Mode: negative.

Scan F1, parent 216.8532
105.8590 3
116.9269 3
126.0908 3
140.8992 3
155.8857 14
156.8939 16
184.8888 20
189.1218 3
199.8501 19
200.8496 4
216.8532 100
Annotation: Reads as inorganic or metal-containing ion. tR 15.0 min. CE 21.5.

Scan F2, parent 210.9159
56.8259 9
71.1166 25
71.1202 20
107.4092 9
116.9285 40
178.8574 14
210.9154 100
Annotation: Reads as inorganic or metal-containing ion. A better scan would help confirm this. tR 15.0 min. CE 21.5.

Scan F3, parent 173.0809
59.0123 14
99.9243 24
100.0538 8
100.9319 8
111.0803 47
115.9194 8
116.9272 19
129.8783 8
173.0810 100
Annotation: Reads as inorganic or metal-containing ion. A better scan would help confirm this. tR 15.0 min. CE 21.5.

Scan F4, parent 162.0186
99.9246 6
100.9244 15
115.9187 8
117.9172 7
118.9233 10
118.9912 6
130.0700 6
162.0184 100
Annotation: Reads as inorganic or metal-containing ion. tR 15.0 min. CE 21.5.

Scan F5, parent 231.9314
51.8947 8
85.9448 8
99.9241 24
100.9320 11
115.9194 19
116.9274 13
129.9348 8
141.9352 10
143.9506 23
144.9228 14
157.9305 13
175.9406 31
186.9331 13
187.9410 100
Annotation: Reads as inorganic or metal-containing ion. tR 15.0 min. CE 21.5.

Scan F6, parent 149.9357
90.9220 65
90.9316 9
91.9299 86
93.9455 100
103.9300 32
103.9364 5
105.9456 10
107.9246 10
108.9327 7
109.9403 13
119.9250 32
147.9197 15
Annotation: Reads as inorganic or metal-containing ion. tR 15.1 min. CE 21.5.

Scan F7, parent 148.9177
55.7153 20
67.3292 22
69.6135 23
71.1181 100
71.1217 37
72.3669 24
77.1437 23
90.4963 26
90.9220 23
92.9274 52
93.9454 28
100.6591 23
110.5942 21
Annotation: Reads as inorganic or metal-containing ion. tR 15.1 min. CE 21.5.

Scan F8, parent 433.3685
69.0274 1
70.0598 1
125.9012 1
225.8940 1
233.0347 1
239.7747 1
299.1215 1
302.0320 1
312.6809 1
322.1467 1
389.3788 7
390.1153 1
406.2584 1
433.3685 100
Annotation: Ion formula probably C28H49O3-. tR 15.1 min. CE 21.5.

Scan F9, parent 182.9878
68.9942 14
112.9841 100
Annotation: Reads as inorganic or metal-containing ion. tR 15.1 min. CE 21.5.

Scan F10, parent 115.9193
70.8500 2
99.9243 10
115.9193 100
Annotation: Reads as inorganic or metal-containing ion. A better scan would help confirm this. tR 15.1 min. CE 21.5.

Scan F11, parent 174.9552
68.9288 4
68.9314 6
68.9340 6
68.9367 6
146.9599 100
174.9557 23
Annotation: Reads as inorganic or metal-containing ion. A better scan would help confirm this. tR 15.2 min. CE 21.5.

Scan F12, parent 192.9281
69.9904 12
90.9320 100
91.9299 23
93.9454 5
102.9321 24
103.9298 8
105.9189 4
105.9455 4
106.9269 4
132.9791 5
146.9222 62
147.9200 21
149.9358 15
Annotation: Reads as inorganic or metal-containing ion. tR 15.2 min. CE 21.5.

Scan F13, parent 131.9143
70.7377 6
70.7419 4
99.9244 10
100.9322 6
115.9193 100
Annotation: Reads as inorganic or metal-containing ion. A better scan would help confirm this. tR 15.3 min. CE 21.5.

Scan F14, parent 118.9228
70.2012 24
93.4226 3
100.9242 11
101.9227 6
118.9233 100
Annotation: Reads as inorganic or metal-containing ion. A better scan would help confirm this. The spectrum may be mixed. tR 15.3 min. CE 21.5.

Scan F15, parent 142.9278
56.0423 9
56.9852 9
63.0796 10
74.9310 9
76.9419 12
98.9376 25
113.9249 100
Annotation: Reads as inorganic or metal-containing ion. A better scan would help confirm this. tR 15.3 min. CE 21.5.

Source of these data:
Source: Solanum lycopersicum
Mass spectrometer: Thermo Q Exactive Plus Orbitrap
This injection: material: roots; method: C30 reversed phase, negative mode; strain: Moneymaker; extract: isopropanol/chloroform/methanol lipid extraction; treatment: control (no waterlogging); chromatography: Reversed phase; Thermo Accucore C30 (150 x 2.1mm,2.6um)
Data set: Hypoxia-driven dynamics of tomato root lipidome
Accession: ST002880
